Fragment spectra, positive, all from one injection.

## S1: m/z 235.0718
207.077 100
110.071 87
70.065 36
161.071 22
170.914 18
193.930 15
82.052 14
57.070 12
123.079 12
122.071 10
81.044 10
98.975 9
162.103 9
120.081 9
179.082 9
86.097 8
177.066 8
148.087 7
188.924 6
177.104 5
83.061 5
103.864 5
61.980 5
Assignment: Tentative composition C11H11N2O4+. RT 123 s.

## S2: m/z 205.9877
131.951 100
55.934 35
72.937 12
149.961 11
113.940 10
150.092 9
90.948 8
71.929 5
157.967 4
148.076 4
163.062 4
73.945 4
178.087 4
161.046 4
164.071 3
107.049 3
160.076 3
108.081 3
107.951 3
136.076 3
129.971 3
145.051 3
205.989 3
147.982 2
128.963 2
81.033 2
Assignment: Likely inorganic or metal-containing ion. (p = 0.80). RT 120 s.

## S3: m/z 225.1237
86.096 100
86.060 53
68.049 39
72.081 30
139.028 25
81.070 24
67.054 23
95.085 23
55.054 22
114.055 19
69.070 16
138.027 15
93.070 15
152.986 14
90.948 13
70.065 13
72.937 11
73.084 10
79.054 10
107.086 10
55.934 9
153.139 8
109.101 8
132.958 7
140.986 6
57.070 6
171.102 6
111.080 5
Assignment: Likely formula C11H16N2O3 ([M+H]+, ion C11H17N2O3+). (p = 0.75). RT 124 s.
Annotated peaks: m/z 55.054 C4H7+ loss of C7H10N2O3; m/z 57.070 C4H9+ loss of C7H8N2O3; m/z 67.054 C5H7+ loss of C6H10N2O3; m/z 68.049 C4H6N+ loss of C7H11NO3; m/z 69.070 C5H9+ loss of C6H8N2O3; m/z 70.065 C4H8N+ loss of C7H9NO3; m/z 72.081 C4H10N+ loss of C7H7NO3; m/z 79.054 C6H7+ loss of C5H10N2O3; m/z 81.070 C6H9+ loss of C5H8N2O3; m/z 86.060 C4H8NO+ loss of C7H9NO2; m/z 86.096 C5H12N+ loss of C6H5NO3; m/z 93.070 C7H9+ loss of C4H8N2O3; m/z 95.085 C7H11+ loss of C4H6N2O3; m/z 107.086 C8H11+ loss of C3H6N2O3; m/z 109.101 C8H13+ loss of C3H4N2O3; m/z 111.080 C7H11O+ loss of C4H6N2O2; m/z 114.055 C5H8NO2+ loss of C6H9NO; m/z 153.139 C9H17N2+ loss of C2O3; m/z 171.102 C9H15O3+ loss of C2H2N2
Ranked candidates for C11H16N2O3 [M+H]+: Vinbarbital, CCC=C(C)C1(CC)C(=O)NC(=O)NC1=O: 46%; CCC=C(C)C1(C)C(=O)NC(=O)N(C)C1=O: 5%; other: 49%

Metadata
Organism: Burkholderia
Mass spectrometer: Orbitrap ID-X
Method: Orbitrap ID-X LC-MS/MS
Extract: butanol
Medium: M9
Study: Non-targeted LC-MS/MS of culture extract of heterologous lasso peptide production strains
